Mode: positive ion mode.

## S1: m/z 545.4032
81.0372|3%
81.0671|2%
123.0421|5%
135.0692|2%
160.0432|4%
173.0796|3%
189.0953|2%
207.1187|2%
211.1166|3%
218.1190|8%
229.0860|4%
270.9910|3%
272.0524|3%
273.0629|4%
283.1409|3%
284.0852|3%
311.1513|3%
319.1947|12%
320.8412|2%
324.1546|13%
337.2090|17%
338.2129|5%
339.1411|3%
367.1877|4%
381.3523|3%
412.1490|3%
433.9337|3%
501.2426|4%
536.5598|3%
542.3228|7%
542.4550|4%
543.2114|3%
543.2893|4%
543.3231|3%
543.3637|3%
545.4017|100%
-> Best ion formula, uncertain: C28H58NaO8+. This ion alone may not settle the call. RT 9.5 min.

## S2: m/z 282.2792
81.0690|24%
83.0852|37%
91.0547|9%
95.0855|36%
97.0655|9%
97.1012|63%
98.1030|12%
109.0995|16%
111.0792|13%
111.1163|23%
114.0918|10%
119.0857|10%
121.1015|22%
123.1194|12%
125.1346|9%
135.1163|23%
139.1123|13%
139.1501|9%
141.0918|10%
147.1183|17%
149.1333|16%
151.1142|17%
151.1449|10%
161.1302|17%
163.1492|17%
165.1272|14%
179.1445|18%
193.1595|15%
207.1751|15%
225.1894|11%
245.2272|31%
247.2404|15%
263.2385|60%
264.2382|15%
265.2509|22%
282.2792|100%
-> Ion formula C18H36NO+; adduct and structure open. This scan alone may not settle the call. RT 9.5 min.

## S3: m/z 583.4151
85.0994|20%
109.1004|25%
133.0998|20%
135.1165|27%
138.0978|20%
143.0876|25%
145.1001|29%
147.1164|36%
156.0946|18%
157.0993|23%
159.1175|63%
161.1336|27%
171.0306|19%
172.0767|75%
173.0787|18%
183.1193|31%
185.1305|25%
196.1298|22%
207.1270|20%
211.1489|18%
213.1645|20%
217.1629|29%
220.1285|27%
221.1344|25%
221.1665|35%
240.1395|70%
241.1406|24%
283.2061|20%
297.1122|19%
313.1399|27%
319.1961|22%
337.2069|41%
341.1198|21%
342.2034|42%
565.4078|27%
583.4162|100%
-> Best ion formula, uncertain: C40H55O3+. This scan alone may not settle the call. Much of the strong signal is not assigned to this ion. RT 9.4 min.

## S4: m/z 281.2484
81.0717|62%
83.0857|81% [C6H11+]
93.0736|25%
95.0855|63% [C7H11+]
97.0620|19%
97.1006|100% [C7H13+]
99.0828|12%
100.0756|16%
107.0847|30% [C8H11+]
109.1012|64% [C8H13+]
111.1167|82% [C8H15+]
119.0867|14%
121.0999|65%
125.1329|31% [C9H17+]
133.1010|21% [C10H13+]
135.1199|27%
139.1105|32%
139.1492|25%
141.0904|15% [C8H13O2+]
147.1166|36% [C11H15+]
148.1220|13%
149.1332|30% [C11H17+]
151.1118|35% [C10H15O+]
153.1268|18% [C10H17O+]
161.1331|33%
163.1489|44% [C12H19+]
165.1277|44% [C11H17O+]
165.1667|15%
179.1410|25%
193.1610|16%
207.1776|23%
245.2258|88% [C18H29+ (loss of 2 H2O)]
246.2256|16%
247.2377|32%
263.2364|80% [C18H31O+ (loss of H2O)]
265.2550|75%
-> Ion C18H33O2+, likely [M+H]+ of C18H32O2; structure open. Class: Fatty Acyls. (p = 0.81). RT 9.5 min.

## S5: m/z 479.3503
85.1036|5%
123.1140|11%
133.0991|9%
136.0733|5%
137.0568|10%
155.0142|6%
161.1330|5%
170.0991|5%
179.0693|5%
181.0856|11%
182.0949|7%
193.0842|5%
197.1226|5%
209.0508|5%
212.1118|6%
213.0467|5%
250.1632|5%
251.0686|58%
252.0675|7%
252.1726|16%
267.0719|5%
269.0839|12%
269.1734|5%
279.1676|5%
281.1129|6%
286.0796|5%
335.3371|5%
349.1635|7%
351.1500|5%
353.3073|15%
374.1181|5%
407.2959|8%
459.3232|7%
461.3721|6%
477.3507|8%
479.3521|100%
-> Best ion formula, uncertain: C30H48NaO3+. RT 9.7 min.

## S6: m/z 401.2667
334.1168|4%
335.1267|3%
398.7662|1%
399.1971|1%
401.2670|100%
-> Ion formula C23H38NaO4+; adduct and structure open. This ion alone may not settle the call. RT 9.4 min.

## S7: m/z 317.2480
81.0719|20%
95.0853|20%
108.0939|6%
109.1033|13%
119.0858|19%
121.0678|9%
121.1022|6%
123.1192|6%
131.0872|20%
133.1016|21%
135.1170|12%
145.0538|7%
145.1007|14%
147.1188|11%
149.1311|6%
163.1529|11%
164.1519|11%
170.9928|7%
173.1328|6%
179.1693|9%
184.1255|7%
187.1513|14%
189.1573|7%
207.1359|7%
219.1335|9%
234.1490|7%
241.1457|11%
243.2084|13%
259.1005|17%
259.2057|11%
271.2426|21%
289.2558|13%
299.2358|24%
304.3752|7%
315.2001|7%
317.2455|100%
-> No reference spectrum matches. Formula: undetermined. Precursor loses CH2O2 to 271.2426. Low-mass fragments fit 173.1328 C13H17+, 145.1007 C11H13+, 135.1170 C10H15+, 133.1016 C10H13+, 119.0858 C9H11+, 95.0853 C7H11+. RT 9.6 min.

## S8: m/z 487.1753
131.0492|2%
147.0417|4%
175.0394|5% [C10H7O3+]
189.0549|6% [C11H9O3+]
190.0587|2%
192.0403|2%
203.0337|11% [C11H7O4+]
203.0720|7%
217.0869|4%
230.0582|3%
243.0997|8%
245.0803|100% [C14H13O4+]
246.0847|13%
255.0645|2%
259.0971|5% [C15H15O4+]
431.1152|8%
485.2030|2%
487.1774|41% [C29H27O7+ (precursor)]
-> Ion C29H27O7+, likely [M+H]+ of C29H26O7; structure open. Class: Coumarins and derivatives. (p = 0.80). RT 9.5 min.

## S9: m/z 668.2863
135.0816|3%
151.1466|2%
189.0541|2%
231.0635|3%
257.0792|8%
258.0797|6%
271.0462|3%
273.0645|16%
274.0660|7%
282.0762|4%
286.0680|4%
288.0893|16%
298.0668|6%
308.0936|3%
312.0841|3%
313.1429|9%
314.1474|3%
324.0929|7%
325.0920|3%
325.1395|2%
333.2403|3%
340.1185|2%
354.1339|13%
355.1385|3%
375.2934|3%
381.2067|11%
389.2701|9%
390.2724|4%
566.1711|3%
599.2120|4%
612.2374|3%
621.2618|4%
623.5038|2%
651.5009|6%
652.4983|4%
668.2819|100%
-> Best ion formula, uncertain: C39H42NO9+. This scan alone may not settle the call. RT 9.6 min.

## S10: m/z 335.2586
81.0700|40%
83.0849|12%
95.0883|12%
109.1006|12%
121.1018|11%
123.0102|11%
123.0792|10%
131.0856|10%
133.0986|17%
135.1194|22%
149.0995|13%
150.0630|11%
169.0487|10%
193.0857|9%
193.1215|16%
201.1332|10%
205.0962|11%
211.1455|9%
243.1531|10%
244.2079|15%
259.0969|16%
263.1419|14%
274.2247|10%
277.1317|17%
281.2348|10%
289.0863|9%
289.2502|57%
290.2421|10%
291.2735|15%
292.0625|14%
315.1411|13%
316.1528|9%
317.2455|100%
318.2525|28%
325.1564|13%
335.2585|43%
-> Ion formula C21H35O3+; adduct and structure open. RT 9.7 min.

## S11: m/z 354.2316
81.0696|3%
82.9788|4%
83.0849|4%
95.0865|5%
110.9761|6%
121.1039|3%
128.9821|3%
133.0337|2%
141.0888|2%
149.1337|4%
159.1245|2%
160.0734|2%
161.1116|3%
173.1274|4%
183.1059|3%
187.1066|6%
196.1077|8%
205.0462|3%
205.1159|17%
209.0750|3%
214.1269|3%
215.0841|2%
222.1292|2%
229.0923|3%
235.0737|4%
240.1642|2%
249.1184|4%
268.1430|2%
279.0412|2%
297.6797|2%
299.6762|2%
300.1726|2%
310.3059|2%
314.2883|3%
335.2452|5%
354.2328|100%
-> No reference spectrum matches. Formula: undetermined. Low-mass fragments fit 159.1245 C6H15N4O+, 81.0696 C6H9+. RT 9.6 min.

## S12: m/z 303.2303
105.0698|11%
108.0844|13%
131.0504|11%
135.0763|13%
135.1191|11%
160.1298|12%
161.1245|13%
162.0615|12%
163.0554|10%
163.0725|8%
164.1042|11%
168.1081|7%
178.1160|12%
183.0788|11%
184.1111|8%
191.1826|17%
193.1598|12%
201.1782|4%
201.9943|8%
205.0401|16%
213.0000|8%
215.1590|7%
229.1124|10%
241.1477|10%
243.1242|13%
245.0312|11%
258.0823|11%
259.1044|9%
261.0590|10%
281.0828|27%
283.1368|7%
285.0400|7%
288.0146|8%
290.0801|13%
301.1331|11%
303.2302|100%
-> Ion formula C18H32NaO2+; adduct and structure open. This ion alone may not settle the call. Much of the strong signal is not assigned to this ion. RT 9.5 min.

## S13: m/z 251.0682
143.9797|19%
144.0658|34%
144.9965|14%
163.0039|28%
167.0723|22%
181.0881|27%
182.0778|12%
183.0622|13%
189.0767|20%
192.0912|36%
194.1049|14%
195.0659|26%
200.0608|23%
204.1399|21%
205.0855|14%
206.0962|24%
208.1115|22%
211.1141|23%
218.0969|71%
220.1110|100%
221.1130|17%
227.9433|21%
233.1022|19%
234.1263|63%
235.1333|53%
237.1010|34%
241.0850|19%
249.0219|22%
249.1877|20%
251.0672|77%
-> Ion formula C14H12NaO3+; adduct and structure open. This ion alone may not settle the call. Much of the strong signal is not assigned to this ion. RT 9.7 min.

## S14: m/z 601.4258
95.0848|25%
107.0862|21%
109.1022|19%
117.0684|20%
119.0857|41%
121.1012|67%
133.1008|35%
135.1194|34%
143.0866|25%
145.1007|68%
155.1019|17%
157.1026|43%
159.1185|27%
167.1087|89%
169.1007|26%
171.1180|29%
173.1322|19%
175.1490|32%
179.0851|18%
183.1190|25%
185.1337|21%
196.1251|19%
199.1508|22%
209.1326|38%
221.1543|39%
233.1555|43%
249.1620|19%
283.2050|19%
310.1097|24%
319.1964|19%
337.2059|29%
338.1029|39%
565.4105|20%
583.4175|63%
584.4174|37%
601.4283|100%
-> Ion formula C40H57O4+; adduct and structure open. RT 9.4 min.

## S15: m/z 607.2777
179.0692|3%
182.0980|3%
251.1643|3%
252.1761|10%
253.1794|4%
255.0475|4%
267.0598|3%
268.0613|3% [C15H10NO4+]
280.0567|3%
281.0744|3%
282.0735|3%
284.0567|4%
310.0723|5% [C17H12NO5+]
310.1081|33% [C18H16NO4+]
311.1123|7%
313.1418|9%
324.1289|4%
325.0979|4% [C21H13N2O2+]
338.1026|70% [C19H16NO5+]
339.1062|18%
340.1134|16% [C26H14N+]
349.1411|8%
350.1454|3%
390.1361|5%
401.1190|3% [C28H17O3+]
521.2075|3% [C32H29N2O5+ (loss of C5H10O)]
522.2147|3%
533.2119|3%
548.2337|4%
589.2691|46% [C37H37N2O5+ (loss of H2O)]
590.2724|17%
591.2720|4%
604.4182|3%
605.2659|5%
605.4012|4%
607.2809|100% [C37H39N2O6+ (precursor)]
-> Best ion formula, uncertain: C37H39N2O6+. (p = 0.74). RT 9.4 min.

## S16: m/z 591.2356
119.0922|1%
175.0388|3% [C10H7O3+]
201.1719|1%
203.0694|6%
217.0531|1%
245.0688|1%
249.1477|1%
258.1275|1%
259.1887|1%
265.0839|16% [C15H14NaO3+]
266.0886|3%
296.1407|1%
297.1179|1%
305.9913|1%
310.3170|1%
316.0887|2%
317.1967|1%
333.2712|1%
349.1430|42% [C22H21O4+]
350.1454|10%
363.1725|1%
367.1811|1%
379.2287|1%
401.7090|1%
402.7837|1%
423.2370|1%
459.2401|1%
461.2365|1%
501.1845|2%
513.1805|1%
548.2131|1%
575.4085|1%
589.2632|9%
589.3745|1%
589.4224|1%
591.2361|100% [C35H36NaO7+ (precursor)]
-> Best ion formula, uncertain: C35H36NaO7+. (p = 0.68). RT 9.7 min.

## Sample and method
Sample origin: Citrus sinensis
Mass spectrometer: maXis 4G
Preparation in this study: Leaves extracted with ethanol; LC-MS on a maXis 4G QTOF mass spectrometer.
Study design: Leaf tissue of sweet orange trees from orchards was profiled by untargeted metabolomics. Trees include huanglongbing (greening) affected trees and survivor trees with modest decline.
Material: leaf
Method: maXis 4G LC-MS
Extract: ethanol
Data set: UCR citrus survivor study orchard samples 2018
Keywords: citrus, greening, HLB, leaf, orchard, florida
